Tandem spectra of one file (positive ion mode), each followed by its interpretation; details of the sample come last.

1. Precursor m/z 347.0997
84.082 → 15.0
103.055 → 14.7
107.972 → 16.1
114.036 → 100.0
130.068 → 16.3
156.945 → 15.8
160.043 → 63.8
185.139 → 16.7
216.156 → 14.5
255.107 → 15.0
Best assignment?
Low-mass fragments fit 103.055 C8H7+, 84.082 C5H10N+. Retention time: 223 s.

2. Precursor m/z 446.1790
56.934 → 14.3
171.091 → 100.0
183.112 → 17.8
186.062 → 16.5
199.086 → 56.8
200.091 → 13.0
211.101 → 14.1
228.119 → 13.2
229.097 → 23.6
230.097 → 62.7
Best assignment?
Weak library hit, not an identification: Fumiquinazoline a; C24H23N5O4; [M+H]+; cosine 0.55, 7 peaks. Retention time: 293 s.

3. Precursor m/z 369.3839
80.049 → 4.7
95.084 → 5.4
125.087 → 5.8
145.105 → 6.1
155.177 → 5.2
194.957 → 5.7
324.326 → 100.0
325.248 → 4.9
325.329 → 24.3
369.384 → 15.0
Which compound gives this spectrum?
Likely formula C23H48N2O ([M+H]+, ion C23H49N2O+). A better scan would help confirm this. Confidence 0.79. Retention time: 500 s.
Fragment ions: 80.049 C5H6N+; 324.326 C21H42NO+ loss of C2H7N; 369.384 C23H49N2O+ precursor
Possible structures for C23H48N2O [M+H]+ (probability): Stearamidopropyl dimethylamine, CCCCCCCCCCCCCCCCCC(=O)NCCCN(C)C (0.22); N-[3-(dimethylamino)propyl]-16-methylheptadecanamide, CC(C)CCCCCCCCCCCCCCC(=O)NCCCN(C)C (0.11); N-[1-(dimethylamino)propan-2-yl]octadecanamide, CCCCCCCCCCCCCCCCCC(=O)NC(C)CN(C)C (0.04); none of these (0.63)

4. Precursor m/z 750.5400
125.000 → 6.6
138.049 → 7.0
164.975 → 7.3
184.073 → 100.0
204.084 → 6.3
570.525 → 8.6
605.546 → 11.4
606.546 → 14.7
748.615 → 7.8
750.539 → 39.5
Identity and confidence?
Likely formula C43H76NO7P ([M+H]+, ion C43H77NO7P+). Confidence 0.74. Retention time: 547 s.
Fragment ions: 125.000 C2H6O4P+; 184.073 C5H15NO4P+; 570.525 C38H68NO2+; 606.546 C38H72NO4+; 750.539 C43H77NO7P+ precursor

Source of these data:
Source given for the study: Homo sapiens
Mass spectrometer: maXis
Preparation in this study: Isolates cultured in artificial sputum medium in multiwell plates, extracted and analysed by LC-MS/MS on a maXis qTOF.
Medium: artificial sputum medium
Material: culture
Title: CF Strains ASM Media
